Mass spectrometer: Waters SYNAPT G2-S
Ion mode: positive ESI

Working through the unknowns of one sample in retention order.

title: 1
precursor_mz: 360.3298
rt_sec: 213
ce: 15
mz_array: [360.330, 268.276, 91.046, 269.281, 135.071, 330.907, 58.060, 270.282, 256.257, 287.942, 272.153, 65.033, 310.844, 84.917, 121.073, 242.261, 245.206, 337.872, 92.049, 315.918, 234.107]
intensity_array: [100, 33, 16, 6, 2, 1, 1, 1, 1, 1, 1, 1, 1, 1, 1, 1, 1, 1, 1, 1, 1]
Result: Tentative formulas, best first: C21H46NOS+, score 0.08. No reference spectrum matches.

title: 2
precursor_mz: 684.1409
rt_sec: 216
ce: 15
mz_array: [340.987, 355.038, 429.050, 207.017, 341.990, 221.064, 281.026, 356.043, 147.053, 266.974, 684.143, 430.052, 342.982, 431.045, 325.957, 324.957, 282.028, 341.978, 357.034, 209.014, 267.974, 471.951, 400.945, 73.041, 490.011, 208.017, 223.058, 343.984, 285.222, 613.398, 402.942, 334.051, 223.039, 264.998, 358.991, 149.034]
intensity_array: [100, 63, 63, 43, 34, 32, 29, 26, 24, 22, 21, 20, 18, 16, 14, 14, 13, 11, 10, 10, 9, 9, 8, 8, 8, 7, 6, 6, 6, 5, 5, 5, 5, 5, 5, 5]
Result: Tentative formulas, best first: C28H30NO19+, score 0.35. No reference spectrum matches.

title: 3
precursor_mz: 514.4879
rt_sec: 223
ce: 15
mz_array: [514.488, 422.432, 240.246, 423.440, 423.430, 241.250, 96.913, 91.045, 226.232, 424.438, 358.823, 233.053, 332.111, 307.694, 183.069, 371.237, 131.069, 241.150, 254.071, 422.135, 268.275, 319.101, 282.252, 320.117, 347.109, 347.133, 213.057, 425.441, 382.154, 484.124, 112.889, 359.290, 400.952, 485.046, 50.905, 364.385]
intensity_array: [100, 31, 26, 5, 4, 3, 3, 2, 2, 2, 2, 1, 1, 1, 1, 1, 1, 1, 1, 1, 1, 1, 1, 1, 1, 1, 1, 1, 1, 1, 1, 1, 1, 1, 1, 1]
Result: Tentative formulas, best first: C31H64NO4+, score 0.15. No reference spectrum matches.

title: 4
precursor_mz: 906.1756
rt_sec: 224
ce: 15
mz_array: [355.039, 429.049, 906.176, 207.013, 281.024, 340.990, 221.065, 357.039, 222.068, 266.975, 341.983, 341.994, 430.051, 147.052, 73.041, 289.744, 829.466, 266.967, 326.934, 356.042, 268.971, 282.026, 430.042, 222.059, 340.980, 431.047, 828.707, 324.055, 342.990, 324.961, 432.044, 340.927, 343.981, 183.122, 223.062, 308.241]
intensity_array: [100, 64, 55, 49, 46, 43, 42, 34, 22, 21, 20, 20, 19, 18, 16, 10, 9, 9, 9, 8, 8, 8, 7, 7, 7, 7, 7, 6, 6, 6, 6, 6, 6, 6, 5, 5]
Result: No formula scored well. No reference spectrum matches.

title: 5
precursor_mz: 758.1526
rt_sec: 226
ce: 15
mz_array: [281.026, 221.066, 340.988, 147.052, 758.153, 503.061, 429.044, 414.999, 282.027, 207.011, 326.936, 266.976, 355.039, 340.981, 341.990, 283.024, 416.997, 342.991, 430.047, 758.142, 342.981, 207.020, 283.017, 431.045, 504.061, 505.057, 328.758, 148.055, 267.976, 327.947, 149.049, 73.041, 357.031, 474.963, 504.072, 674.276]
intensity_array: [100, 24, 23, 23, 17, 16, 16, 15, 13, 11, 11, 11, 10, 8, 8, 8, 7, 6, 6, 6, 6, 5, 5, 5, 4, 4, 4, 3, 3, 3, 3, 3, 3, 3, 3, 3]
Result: Tentative formulas, best first: C34H32NO19+, score 0.30. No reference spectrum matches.

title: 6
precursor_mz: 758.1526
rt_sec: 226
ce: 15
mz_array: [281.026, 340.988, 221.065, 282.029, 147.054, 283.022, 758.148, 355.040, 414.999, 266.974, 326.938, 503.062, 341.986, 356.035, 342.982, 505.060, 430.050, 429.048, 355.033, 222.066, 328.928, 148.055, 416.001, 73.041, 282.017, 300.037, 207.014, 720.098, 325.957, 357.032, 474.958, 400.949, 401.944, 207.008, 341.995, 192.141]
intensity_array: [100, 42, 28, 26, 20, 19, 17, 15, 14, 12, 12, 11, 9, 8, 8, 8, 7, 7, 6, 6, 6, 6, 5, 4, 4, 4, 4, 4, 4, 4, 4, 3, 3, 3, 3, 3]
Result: No formula scored well. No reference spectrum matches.

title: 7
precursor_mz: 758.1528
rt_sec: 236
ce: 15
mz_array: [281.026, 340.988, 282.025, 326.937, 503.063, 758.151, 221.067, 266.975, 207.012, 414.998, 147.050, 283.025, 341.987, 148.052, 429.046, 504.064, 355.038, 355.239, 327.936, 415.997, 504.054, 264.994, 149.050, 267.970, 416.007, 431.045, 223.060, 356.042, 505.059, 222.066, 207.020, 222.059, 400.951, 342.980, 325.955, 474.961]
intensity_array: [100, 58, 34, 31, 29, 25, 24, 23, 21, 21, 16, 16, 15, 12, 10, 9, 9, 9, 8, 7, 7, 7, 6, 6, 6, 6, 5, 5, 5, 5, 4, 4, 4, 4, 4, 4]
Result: No formula scored well. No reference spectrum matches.

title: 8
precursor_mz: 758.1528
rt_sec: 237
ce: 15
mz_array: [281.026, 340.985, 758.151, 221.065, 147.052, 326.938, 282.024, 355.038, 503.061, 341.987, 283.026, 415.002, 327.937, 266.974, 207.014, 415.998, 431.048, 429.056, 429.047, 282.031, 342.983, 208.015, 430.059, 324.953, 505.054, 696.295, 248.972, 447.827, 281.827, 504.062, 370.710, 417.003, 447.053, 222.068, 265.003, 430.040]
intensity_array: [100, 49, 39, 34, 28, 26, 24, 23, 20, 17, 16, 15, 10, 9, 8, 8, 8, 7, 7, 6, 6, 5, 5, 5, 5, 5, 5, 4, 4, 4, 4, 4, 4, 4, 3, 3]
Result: No formula scored well. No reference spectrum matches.

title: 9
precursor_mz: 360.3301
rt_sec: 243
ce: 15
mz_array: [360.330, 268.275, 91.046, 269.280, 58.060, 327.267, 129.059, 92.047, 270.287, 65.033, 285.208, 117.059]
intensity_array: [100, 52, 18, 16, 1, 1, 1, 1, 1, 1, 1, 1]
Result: Tentative formulas, best first: C21H46NOS+, score 0.08. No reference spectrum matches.

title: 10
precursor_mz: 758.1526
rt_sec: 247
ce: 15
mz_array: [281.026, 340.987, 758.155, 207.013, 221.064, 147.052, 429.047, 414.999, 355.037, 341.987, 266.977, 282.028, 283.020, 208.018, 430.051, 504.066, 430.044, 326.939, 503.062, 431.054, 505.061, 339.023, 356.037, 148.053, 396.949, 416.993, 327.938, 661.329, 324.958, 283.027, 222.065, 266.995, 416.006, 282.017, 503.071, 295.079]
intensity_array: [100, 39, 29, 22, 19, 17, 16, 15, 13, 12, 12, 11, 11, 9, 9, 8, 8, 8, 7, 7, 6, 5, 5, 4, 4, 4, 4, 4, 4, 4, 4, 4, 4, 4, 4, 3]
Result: Tentative formulas, best first: C27H37NO22P+, score 0.37; C41H28NO14+, score 0.11. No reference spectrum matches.

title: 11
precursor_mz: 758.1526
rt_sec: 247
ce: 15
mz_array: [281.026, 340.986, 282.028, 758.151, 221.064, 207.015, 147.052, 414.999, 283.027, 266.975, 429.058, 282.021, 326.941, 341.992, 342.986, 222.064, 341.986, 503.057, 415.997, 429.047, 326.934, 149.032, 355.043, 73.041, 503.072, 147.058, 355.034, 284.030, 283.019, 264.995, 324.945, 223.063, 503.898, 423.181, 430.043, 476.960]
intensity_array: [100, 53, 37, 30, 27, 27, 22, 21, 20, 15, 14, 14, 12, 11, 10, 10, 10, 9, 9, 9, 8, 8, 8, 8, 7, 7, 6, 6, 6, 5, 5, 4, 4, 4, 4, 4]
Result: Tentative formulas, best first: C27H37NO22P+, score 0.30. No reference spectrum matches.

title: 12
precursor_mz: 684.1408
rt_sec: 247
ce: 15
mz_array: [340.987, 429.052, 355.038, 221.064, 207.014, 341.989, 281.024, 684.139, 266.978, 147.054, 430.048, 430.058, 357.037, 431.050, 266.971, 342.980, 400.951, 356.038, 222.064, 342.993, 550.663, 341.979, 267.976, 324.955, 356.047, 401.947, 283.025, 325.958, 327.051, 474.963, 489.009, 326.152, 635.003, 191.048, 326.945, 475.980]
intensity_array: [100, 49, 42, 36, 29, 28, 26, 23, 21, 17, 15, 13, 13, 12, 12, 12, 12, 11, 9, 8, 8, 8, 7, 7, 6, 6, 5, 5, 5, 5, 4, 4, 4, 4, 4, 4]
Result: Tentative formulas, best first: C28H30NO19+, score 0.33. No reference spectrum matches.

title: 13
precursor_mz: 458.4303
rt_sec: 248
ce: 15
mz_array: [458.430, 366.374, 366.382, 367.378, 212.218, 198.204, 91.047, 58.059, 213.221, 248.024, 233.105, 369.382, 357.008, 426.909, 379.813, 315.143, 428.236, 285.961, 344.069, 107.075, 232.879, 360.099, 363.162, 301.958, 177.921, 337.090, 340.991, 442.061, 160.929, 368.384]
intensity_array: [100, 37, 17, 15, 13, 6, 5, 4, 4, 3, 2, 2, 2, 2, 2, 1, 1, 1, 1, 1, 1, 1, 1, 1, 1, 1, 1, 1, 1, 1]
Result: Tentative formulas, best first: C31H56NO+, score 0.14. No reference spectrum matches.

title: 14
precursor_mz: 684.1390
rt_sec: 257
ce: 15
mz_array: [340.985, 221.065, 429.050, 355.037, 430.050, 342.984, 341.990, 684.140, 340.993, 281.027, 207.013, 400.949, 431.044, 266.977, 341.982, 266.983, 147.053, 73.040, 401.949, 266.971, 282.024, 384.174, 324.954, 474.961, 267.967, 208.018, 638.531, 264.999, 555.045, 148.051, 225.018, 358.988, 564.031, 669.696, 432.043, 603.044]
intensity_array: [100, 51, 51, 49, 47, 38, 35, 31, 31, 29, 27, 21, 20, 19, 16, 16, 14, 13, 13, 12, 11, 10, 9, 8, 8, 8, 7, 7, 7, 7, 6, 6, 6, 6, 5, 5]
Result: No formula scored well. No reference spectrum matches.

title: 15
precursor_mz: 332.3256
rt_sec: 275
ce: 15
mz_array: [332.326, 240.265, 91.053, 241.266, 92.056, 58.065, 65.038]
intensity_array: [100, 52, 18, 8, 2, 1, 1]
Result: Tentative formulas, best first: C18H42N3O2+, score 0.10. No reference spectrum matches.

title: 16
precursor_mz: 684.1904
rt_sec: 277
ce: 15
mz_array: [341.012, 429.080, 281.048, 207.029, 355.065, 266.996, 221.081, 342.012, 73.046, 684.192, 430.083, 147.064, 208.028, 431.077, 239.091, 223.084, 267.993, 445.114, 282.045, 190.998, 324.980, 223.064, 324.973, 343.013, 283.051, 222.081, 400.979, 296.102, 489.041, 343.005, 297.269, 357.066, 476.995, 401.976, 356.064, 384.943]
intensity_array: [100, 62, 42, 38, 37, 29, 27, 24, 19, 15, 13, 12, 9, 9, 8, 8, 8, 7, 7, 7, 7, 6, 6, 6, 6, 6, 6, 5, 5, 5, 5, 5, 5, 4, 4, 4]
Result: Tentative formulas, best first: C33H34NO15+, score 0.21. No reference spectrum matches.
